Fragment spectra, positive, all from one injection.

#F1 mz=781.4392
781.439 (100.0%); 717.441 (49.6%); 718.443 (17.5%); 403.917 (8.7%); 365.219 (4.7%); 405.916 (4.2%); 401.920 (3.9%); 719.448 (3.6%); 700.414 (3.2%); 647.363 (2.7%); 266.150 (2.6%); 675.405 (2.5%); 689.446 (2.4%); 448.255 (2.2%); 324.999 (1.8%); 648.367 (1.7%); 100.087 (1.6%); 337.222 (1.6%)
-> Tentatively Hymenamide F, CC(C)CC1NC(=O)C(CC[S+](C)[O-])NC(=O)C(C(C)C)NC(=O)C(C)NC(=O)C2CCCN2C(=O)C2CCCN2C(=O)C(CCCNC(=N)N)NC1=O or a related isomer (C35H60N10O8S, [M+H]+). Class: Carboxylic acids and derivatives. Retention time: 5.0 min.
Possible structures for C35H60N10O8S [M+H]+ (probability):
- Hymenamide F, CC(C)CC1NC(=O)C(CC[S+](C)[O-])NC(=O)C(C(C)C)NC(=O)C(C)NC(=O)C2CCCN2C(=O)C2CCCN2C(=O)C(CCCNC(=N)N)NC1=O 0.23
- other 0.77

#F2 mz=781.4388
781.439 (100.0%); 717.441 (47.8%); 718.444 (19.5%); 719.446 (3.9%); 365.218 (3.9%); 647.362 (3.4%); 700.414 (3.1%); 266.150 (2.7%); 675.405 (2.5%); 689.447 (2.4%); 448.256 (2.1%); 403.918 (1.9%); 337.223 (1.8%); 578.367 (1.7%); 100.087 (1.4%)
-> Tentatively Hymenamide F, CC(C)CC1NC(=O)C(CC[S+](C)[O-])NC(=O)C(C(C)C)NC(=O)C(C)NC(=O)C2CCCN2C(=O)C2CCCN2C(=O)C(CCCNC(=N)N)NC1=O or a related isomer (C35H60N10O8S, [M+H]+). Class: Carboxylic acids and derivatives. Retention time: 5.0 min.
Possible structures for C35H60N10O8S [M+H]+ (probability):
- Hymenamide F, CC(C)CC1NC(=O)C(CC[S+](C)[O-])NC(=O)C(C(C)C)NC(=O)C(C)NC(=O)C2CCCN2C(=O)C2CCCN2C(=O)C(CCCNC(=N)N)NC1=O 0.23
- other 0.77

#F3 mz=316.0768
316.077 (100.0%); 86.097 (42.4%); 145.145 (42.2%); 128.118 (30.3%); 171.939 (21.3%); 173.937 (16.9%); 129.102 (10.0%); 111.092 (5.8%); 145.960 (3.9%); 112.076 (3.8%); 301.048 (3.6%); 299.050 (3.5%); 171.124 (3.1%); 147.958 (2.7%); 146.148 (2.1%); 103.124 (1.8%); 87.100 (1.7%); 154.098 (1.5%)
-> Tentatively Laughine, N=C(N)NCCCCCNC(=O)c1cc(Br)c[nH]1 (C11H18BrN5O, [M+H]+). Class: Carboxylic acids and derivatives. Retention time: 5.0 min.
Possible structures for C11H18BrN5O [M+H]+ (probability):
- Laughine, N=C(N)NCCCCCNC(=O)c1cc(Br)c[nH]1 0.54
- other 0.46
Peak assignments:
- 86.097 = C5H12N+
- 103.124 = C5H15N2+
- 111.092 = C6H11N2+
- 112.076 = C6H10NO+
- 128.118 = C6H14N3+
- 129.102 = C6H13N2O+
- 145.145 = C6H17N4+
- 145.960 = C4H5BrN+
- 171.124 = C7H15N4O+
- 171.939 = C5H3BrNO+
- 299.050 = C11H16BrN4O+ loss of NH3
- 316.077 = C11H19BrN5O+ precursor

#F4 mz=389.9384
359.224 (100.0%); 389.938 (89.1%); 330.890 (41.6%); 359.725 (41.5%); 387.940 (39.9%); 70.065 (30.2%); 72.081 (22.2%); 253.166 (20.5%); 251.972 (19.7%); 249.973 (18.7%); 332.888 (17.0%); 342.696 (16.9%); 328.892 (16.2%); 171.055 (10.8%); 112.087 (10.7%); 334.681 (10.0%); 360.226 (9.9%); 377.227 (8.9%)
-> Reads as inorganic or metal-containing ion. A better scan would help confirm this. Retention time: 5.0 min.

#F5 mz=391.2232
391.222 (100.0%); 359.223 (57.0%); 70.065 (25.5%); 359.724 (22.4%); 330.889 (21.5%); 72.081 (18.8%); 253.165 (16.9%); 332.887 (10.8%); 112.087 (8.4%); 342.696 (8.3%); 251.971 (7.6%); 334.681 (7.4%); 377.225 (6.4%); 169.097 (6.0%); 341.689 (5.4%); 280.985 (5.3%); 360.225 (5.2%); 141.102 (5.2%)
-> By mass alone: 72.081 C4H10N+, 70.065 C4H8N+. Possible markers: 70.065 (proline immonium). Formula: undetermined. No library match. Retention time: 5.1 min.

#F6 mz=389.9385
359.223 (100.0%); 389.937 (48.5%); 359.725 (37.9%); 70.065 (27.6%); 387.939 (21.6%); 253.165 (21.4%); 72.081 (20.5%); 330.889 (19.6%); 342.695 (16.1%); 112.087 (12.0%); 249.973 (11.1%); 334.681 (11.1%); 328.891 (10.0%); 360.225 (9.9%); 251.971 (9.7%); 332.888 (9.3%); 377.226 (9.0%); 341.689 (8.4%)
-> Reads as inorganic or metal-containing ion. A better scan would help confirm this. Retention time: 5.1 min.

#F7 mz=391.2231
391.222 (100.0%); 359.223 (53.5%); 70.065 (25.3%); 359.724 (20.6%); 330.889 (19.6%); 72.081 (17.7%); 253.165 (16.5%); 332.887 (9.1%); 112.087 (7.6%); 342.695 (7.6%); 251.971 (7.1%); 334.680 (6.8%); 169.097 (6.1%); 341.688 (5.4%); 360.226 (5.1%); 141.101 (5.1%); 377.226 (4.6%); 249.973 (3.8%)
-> By mass alone: 72.081 C4H10N+, 70.065 C4H8N+. Possible markers: 70.065 (proline immonium). Formula: undetermined. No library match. Retention time: 5.1 min.

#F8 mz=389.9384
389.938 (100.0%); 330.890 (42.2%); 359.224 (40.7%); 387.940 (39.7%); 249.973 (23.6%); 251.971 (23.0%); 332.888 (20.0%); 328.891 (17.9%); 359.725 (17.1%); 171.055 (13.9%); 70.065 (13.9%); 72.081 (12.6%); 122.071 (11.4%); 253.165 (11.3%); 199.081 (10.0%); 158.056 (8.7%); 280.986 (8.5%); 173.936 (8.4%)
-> Reads as inorganic or metal-containing ion. A better scan would help confirm this. Retention time: 5.1 min.

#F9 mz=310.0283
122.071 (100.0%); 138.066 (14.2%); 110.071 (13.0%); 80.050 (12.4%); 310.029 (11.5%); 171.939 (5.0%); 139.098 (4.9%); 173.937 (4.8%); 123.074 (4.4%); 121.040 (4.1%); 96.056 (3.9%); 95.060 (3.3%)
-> Tentative composition C11H13BrN5O+. A better scan would help confirm this. Retention time: 5.2 min.
Peak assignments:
- 80.050 = C5H6N+
- 110.071 = C5H8N3+
- 121.040 = C6H5N2O+
- 122.071 = C6H8N3+
- 138.066 = C6H8N3O+
- 139.098 = C6H11N4+
- 171.939 = C5H3BrNO+
- 310.029 = C11H13BrN5O+ precursor

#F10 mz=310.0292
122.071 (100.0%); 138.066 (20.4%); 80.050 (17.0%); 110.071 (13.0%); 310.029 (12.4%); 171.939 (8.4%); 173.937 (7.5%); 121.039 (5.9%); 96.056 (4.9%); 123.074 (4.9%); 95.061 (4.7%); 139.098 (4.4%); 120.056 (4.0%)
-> Tentative composition C11H13BrN5O+. A better scan would help confirm this. Retention time: 5.3 min.
Peak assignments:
- 80.050 = C5H6N+
- 95.061 = C5H7N2+
- 96.056 = C4H6N3+
- 110.071 = C5H8N3+
- 121.039 = C6H5N2O+
- 122.071 = C6H8N3+
- 138.066 = C6H8N3O+
- 139.098 = C6H11N4+
- 171.939 = C5H3BrNO+
- 310.029 = C11H13BrN5O+ precursor

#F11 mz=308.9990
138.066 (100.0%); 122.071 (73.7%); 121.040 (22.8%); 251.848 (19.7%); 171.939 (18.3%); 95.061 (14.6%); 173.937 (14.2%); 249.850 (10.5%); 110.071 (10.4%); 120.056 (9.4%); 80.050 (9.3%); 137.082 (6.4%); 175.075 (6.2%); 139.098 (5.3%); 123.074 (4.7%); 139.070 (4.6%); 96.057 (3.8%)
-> Tentative composition C11H10BrN4O2+. Retention time: 5.3 min.
Possible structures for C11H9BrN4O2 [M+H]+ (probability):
- N'-(4-bromo-1H-pyrrole-2-carbonyl)pyridine-4-carbohydrazide, O=C(NNC(=O)c1cc(Br)c[nH]1)c1ccncc1 0.14
- N'-(4-bromo-1H-pyrrole-2-carbonyl)pyridine-3-carbohydrazide, O=C(NNC(=O)c1cc(Br)c[nH]1)c1cccnc1 0.08
- other 0.78
Peak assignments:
- 80.050 = C5H6N+
- 95.061 = C5H7N2+
- 110.071 = C5H8N3+
- 120.056 = C6H6N3+
- 121.040 = C6H5N2O+
- 122.071 = C6H8N3+
- 138.066 = C6H8N3O+
- 171.939 = C5H3BrNO+

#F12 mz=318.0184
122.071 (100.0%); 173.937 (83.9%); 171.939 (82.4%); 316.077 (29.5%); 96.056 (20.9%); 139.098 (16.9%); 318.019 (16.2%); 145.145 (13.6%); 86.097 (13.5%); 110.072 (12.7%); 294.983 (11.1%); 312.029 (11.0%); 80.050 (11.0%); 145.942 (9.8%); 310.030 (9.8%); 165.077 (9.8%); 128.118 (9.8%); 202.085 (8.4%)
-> By mass alone: 86.097 C5H12N+, 80.050 C5H6N+. Formula: undetermined. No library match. Retention time: 5.3 min.

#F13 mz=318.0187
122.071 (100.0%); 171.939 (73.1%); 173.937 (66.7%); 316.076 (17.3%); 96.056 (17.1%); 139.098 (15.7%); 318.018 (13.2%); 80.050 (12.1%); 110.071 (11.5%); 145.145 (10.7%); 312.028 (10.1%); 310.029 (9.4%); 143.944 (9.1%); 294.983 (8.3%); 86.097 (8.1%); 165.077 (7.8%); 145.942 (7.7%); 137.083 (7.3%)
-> By mass alone: 86.097 C5H12N+, 80.050 C5H6N+. Formula: undetermined. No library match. Retention time: 5.4 min.

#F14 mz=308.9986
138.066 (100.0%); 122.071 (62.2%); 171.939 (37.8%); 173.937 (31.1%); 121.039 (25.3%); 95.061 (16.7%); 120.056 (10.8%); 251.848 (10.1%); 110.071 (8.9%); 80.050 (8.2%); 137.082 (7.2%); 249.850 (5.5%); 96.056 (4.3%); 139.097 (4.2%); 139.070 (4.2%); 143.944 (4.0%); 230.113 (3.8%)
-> Tentative composition C11H10BrN4O2+. Retention time: 5.4 min.
Possible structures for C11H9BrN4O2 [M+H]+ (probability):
- N'-(4-bromo-1H-pyrrole-2-carbonyl)pyridine-4-carbohydrazide, O=C(NNC(=O)c1cc(Br)c[nH]1)c1ccncc1 0.14
- N'-(4-bromo-1H-pyrrole-2-carbonyl)pyridine-3-carbohydrazide, O=C(NNC(=O)c1cc(Br)c[nH]1)c1cccnc1 0.08
- other 0.78
Peak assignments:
- 80.050 = C5H6N+
- 95.061 = C5H7N2+
- 96.056 = C4H6N3+
- 110.071 = C5H8N3+
- 120.056 = C6H6N3+
- 121.039 = C6H5N2O+
- 122.071 = C6H8N3+
- 138.066 = C6H8N3O+
- 143.944 = C4H3BrN+
- 171.939 = C5H3BrNO+

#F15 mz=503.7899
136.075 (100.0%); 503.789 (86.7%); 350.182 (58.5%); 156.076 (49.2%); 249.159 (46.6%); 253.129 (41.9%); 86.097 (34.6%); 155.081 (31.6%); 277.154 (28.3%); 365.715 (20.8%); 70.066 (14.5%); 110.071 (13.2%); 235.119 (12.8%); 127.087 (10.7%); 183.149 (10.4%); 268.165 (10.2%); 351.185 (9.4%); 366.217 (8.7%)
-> By mass alone: 86.097 C5H12N+, 70.066 C4H8N+. Possible markers: 86.097 (leucine or isoleucine immonium). Formula: undetermined. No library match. Retention time: 5.5 min.

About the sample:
Species: Axinella (sponge)
Extract: dichloromethane-methanol (1:1)
Setting: Solomon Islands
Method: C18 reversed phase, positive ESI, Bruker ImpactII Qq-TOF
Material: frozen sponge tissue
Dataset: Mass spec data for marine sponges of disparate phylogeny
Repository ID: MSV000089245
